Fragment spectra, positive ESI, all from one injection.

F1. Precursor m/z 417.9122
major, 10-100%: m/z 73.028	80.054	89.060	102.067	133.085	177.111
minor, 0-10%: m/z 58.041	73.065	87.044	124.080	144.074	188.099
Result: Formula: undetermined. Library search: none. Observed at 11.7 min.

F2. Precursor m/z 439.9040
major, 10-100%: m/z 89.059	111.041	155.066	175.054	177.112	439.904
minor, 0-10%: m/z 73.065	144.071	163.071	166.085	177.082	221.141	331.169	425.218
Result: Formula: undetermined. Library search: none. Observed at 11.7 min.

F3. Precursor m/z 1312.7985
major, 10-100%: m/z 87.043 [C4H7O2+]	89.060 [C4H9O2+]	131.071	133.085 [C6H13O3+]	175.096 [C8H15O4+]	177.111 [C8H17O4+]	219.123 [C10H19O5+]	221.138 [C10H21O5+]	265.163 [C12H25O6+]	309.188 [C14H29O7+]	1295.766 [C58H119O30+ (NH3 lost)]	1312.796 [precursor]
minor, 0-10%: m/z 113.060	117.090 [C6H13O2+]
Result: Tentatively OCCOCCOCCOCCOCCOCCOCCOCCOCCOCCOCCOCCOCCOCCOCCOCCOCCOCCOCCOCCOCCOCCOCCOCCOCCOCCOCCOCCOCCO (C58H118O30, [M+NH4]+). Observed at 11.8 min.
Chance of each structure for C58H118O30 [M+NH4]+: OCCOCCOCCOCCOCCOCCOCCOCCOCCOCCOCCOCCOCCOCCOCCOCCOCCOCCOCCOCCOCCOCCOCCOCCOCCOCCOCCOCCOCCO (0.51) | not listed (0.49)

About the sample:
Source: Mus musculus
MS platform: 6545 Q-TOF LC/MS
Treatment: ARDS, LPS
Material: bronchoalveolar lavage fluid
Health: ARDS
Extract: chloroform-methanol-water (1:3:1)
Latitude and longitude as deposited: 40.00 N, 83.02 W
Data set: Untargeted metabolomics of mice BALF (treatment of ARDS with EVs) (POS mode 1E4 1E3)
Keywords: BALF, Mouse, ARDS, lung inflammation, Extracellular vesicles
